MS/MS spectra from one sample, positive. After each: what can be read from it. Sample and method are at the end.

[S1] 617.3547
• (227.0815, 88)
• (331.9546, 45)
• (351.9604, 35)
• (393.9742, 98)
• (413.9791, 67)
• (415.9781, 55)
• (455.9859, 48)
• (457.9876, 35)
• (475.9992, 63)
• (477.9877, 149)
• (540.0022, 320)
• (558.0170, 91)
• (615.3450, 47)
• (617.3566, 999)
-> Tentative composition C35H50N2NaO6+. A better scan would help confirm this. Retention 5.0 min.

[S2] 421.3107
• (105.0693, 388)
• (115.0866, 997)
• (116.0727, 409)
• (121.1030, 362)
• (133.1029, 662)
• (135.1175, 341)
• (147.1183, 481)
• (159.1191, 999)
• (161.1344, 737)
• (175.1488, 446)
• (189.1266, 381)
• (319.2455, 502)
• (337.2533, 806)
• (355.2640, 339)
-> Small ions: 161.1344 C12H17+, 147.1183 C11H15+, 135.1175 C10H15+, 133.1029 C10H13+, 115.0866 C5H11N2O+. Retention 5.3 min.

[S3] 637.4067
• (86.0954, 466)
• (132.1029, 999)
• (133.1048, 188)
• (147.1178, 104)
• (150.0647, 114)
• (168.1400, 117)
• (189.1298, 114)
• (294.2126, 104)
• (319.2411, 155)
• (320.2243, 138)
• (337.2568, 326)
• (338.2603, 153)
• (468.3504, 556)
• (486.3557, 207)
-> Tentative composition C34H57N2O9+. Retention 5.5 min.
Annotated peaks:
m/z 132.1029 C6H14NO2+
m/z 147.1178 C11H15+
m/z 168.1400 C10H18NO+
m/z 294.2126 C20H26N2+•
m/z 319.2411 C19H31N2O2+
m/z 320.2243 C19H30NO3+
m/z 468.3504 C30H46NO3+

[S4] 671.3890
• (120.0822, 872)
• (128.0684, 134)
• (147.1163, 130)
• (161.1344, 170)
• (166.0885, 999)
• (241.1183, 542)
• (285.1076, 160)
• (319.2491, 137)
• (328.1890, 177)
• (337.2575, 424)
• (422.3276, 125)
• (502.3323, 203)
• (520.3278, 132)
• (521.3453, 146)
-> Small ions: 161.1344 C12H17+, 120.0822 C8H10N+. Retention 5.6 min.

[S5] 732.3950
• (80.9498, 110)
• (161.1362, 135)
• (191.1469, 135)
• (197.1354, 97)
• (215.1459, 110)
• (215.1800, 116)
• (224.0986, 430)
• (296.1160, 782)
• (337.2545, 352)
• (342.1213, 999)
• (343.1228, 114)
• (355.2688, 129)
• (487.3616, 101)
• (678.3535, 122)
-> Tentative composition C39H58NO12+. Retention 5.6 min.
Annotated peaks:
m/z 215.1800 C16H23+
m/z 296.1160 C14H18NO6+
m/z 337.2545 C24H33O+
m/z 342.1213 C15H20NO8+
m/z 487.3616 C34H47O2+
m/z 678.3535 C35H52NO12+

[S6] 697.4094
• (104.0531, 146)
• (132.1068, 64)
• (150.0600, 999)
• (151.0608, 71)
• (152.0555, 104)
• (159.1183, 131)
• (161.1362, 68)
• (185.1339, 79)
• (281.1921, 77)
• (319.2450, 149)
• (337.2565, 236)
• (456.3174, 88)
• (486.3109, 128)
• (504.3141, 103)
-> Small ions: 159.1183 C12H15+. Retention 6.0 min.

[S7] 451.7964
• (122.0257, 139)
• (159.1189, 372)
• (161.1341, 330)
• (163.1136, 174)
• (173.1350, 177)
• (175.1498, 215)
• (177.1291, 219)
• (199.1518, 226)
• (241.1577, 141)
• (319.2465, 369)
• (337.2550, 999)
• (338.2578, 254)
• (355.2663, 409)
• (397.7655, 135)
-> Neutral losses: 3 H2O to 397.7655. Small ions: 163.1136 C11H15O+, 161.1341 C12H17+. Retention 6.0 min.

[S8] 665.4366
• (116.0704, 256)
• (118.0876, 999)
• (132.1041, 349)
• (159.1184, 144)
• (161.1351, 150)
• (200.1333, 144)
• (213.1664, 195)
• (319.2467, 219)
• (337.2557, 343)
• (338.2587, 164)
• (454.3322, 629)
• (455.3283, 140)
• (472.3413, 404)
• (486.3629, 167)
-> Small ions: 159.1184 C12H15+, 118.0876 C5H12NO2+, 116.0704 C5H10NO2+. Retention 6.1 min.

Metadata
Instrument: maXis
Sample metadata: method: maXis Q-ToF LC-MS/MS; run type: standard; material: synthetic conjugated bile acid mixture (bile acids CA, CDCA, DCA, HDCA, UDCA, muricholic acids with amino acids)
Study: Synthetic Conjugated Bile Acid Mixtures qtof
